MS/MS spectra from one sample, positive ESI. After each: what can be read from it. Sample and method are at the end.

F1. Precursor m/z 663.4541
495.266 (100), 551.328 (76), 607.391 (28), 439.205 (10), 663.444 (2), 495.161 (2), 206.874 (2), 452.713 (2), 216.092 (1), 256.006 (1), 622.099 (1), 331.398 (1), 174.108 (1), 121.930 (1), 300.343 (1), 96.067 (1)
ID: Likely Tris(2,4-di-tert-butylphenyl)phosphate, CC(C)(C)c1ccc(OP(=O)(Oc2ccc(C(C)(C)C)cc2C(C)(C)C)Oc2ccc(C(C)(C)C)cc2C(C)(C)C)c(C(C)(C)C)c1 (C42H63O4P, [M+H]+). Likely class: Organic phosphoric acids and derivatives. Estimated probability 0.80. Eluted at 1.2 min.
Ranked candidates for C42H63O4P [M+H]+: Tris(2,4-di-tert-butylphenyl)phosphate, CC(C)(C)c1ccc(OP(=O)(Oc2ccc(C(C)(C)C)cc2C(C)(C)C)Oc2ccc(C(C)(C)C)cc2C(C)(C)C)c(C(C)(C)C)c1 (0.80) | tris(3,5-ditert-butylphenyl) phosphate, CC(C)(C)c1cc(OP(=O)(Oc2cc(C(C)(C)C)cc(C(C)(C)C)c2)Oc2cc(C(C)(C)C)cc(C(C)(C)C)c2)cc(C(C)(C)C)c1 (0.04) | none of these (0.16)
Fragment ions: m/z 607.391 C38H56O4P+ loss of C4H8 | m/z 551.328 C34H48O4P+ | m/z 495.266 C30H40O4P+ | m/z 439.205 C26H32O4P+

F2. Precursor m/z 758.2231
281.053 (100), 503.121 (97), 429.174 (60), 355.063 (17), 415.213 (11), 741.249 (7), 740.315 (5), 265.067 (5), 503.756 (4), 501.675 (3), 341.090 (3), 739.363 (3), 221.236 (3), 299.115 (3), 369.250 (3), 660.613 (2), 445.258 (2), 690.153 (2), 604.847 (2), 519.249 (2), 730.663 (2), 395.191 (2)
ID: Reads as siloxane background ion. A better scan would help confirm this. Estimated probability 0.93. Eluted at 1.5 min.

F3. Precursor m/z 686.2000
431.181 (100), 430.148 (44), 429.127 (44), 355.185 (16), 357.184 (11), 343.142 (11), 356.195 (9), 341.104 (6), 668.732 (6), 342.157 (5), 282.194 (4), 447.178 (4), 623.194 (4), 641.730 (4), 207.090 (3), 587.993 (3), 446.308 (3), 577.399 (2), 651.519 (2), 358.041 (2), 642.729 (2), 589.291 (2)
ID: Reads as siloxane background ion. A better scan would help confirm this. Estimated probability 0.93. Eluted at 1.5 min.

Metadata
Sample origin: Mus musculus; MERS coronavirus
MS platform: LTQ Orbitrap Velos
Method: lipidomics LC-MS/MS positive mode, LTQ Orbitrap Velos, HSS T3
Dose: 5x10^4 pfu
Material: lung
Time: day 2
Treatment: icMERS-CoV MA1 infection, 5x10^4 pfu
Strain: C57BL/6J-hDPP4
Project: Mouse lung lipidome response to an icMERS coronavirus MM001
Accession: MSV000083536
